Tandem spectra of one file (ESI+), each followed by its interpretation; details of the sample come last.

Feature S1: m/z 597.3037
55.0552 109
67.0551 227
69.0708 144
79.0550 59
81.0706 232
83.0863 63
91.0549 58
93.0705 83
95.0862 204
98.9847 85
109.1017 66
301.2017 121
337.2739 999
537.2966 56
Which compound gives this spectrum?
A weak lead: LPI 18:2, C27H49O12P, [M+H]+. (p = 0.59). Energy setting: 27.5.
Peak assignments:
- 55.0552 C4H7+
- 67.0551 C5H7+
- 69.0708 C5H9+
- 79.0550 C6H7+
- 81.0706 C6H9+
- 83.0863 C6H11+
- 91.0549 C7H7+
- 93.0705 C7H9+
- 95.0862 C7H11+
- 98.9847 H4O4P+
- 109.1017 C8H13+
- 301.2017 C16H29O5+
- 337.2739 C21H37O3+

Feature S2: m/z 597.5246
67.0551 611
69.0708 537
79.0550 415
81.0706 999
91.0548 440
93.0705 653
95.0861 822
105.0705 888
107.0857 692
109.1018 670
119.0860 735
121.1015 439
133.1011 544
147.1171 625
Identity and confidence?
Tentative composition C40H69O3+. (p = 0.80). Energy setting: 27.5.
Peak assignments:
- 67.0551 C5H7+
- 69.0708 C5H9+
- 79.0550 C6H7+
- 81.0706 C6H9+
- 91.0548 C7H7+
- 93.0705 C7H9+
- 95.0861 C7H11+
- 105.0705 C8H9+
- 107.0857 C8H11+
- 109.1018 C8H13+
- 119.0860 C9H11+
- 121.1015 C9H13+
- 133.1011 C10H13+
- 147.1171 C11H15+

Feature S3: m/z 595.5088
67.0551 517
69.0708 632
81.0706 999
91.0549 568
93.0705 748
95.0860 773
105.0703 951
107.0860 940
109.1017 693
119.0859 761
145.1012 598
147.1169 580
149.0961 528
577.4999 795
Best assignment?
Tentative composition C40H67O3+. (p = 0.82). Energy setting: 27.5.
Peak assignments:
- 67.0551 C5H7+
- 69.0708 C5H9+
- 81.0706 C6H9+
- 91.0549 C7H7+
- 93.0705 C7H9+
- 95.0860 C7H11+
- 105.0703 C8H9+
- 107.0860 C8H11+
- 109.1017 C8H13+
- 119.0859 C9H11+
- 145.1012 C11H13+
- 147.1169 C11H15+
- 149.0961 C10H13O+
- 577.4999 C40H65O2+ (H2O lost)

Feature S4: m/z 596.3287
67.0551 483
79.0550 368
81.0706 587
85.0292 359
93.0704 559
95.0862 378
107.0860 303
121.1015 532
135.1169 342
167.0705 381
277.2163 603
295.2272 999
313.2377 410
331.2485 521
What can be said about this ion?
Candidate ion formulas, none certain: C27H50NO13+ (score 0.56, explains 81%). Assuming C27H50NO13+: fragments: 331.2485 C18H35O5+, 313.2377 C18H33O4+, 295.2272 C18H31O3+, 277.2163 C18H29O2+, 167.0705 C9H11O3+, 135.1169 C10H15+, 121.1015 C9H13+, 107.0860 C8H11+, 95.0862 C7H11+, 93.0704 C7H9+, 85.0292 C4H5O2+, 81.0706 C6H9+, 79.0550 C6H7+, 67.0551 C5H7+. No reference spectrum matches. Energy setting: 27.5.

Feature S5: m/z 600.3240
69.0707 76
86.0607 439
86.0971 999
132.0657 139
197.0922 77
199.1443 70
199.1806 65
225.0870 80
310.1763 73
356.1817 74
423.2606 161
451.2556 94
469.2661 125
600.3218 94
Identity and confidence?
Low-mass fragments fit 132.0657 C5H10NO3+, 86.0971 C5H12N+, 86.0607 C4H8NO+. Possible markers: 86.0971 (leucine or isoleucine immonium). No formula scored well. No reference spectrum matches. Energy setting: 27.5.

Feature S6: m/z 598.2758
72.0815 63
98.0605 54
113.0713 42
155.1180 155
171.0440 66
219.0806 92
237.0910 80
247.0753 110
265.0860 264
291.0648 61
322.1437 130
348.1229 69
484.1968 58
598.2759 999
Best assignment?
Tentatively O=C1C=Cc2ccc(OC3OC(CO)C(O)C(O)C3O)c(c2)Oc2ccc(cc2)C=CC(=O)NCCCNCCCCN1 or a related isomer (C31H39N3O9, [M+H]+). Likely class: Organooxygen compounds. (p = 0.50). Energy setting: 27.5.
Peak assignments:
- 72.0815 C4H10N+
- 98.0605 C5H8NO+
- 113.0713 C5H9N2O+
- 155.1180 C8H15N2O+
- 171.0440 C11H7O2+
- 219.0806 C16H11O+
- 237.0910 C16H13O2+
- 247.0753 C17H11O2+
- 265.0860 C17H13O3+
- 291.0648 C16H9N3O3+•
- 322.1437 C20H20NO3+
- 348.1229 C21H18NO4+
- 484.1968 C26H30NO8+
- 598.2759 C31H40N3O9+ (precursor)
Chance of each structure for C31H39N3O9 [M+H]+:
- O=C1C=Cc2ccc(OC3OC(CO)C(O)C(O)C3O)c(c2)Oc2ccc(cc2)C=CC(=O)NCCCNCCCCN1: 0.34
- O=C1C=Cc2ccc(cc2)Oc2cc(ccc2OC2OC(CO)C(O)C(O)C2O)C=CC(=O)NCCCNCCCCN1 (in silico): 0.06
- something else: 0.60

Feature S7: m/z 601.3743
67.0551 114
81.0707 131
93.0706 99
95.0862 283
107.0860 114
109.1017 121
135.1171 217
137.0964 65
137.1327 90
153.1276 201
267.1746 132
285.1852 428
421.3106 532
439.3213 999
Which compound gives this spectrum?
Tentative composition C35H53O8+. (p = 0.70). Energy setting: 27.5.
Peak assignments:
- 67.0551 C5H7+
- 81.0707 C6H9+
- 93.0706 C7H9+
- 95.0862 C7H11+
- 107.0860 C8H11+
- 109.1017 C8H13+
- 135.1171 C10H15+
- 137.0964 C9H13O+
- 137.1327 C10H17+
- 153.1276 C10H17O+
- 267.1746 C19H23O+
- 285.1852 C19H25O2+
- 421.3106 C29H41O2+
- 439.3213 C29H43O3+

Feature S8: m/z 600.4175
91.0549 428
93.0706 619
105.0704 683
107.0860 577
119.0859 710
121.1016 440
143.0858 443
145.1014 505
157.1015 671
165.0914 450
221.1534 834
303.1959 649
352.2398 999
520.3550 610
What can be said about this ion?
Low-mass fragments fit 165.0914 C10H13O2+, 157.1015 C12H13+, 145.1014 C11H13+, 143.0858 C11H11+, 121.1016 C9H13+, 119.0859 C9H11+, 107.0860 C8H11+, 105.0704 C8H9+, 93.0706 C7H9+, 91.0549 C7H7+. Possible markers: 91.0549 (benzyl or tropylium). Candidate ion formulas, none certain: C36H59NO4P+ (score 0.23, explains 96%). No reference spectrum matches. Energy setting: 27.5.

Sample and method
Source given for the study: Bassia scoparia
Mass spectrometer: Q Exactive
Project: Reference metabolome of Bassia scoparia, several tissues, redundant spectra removed
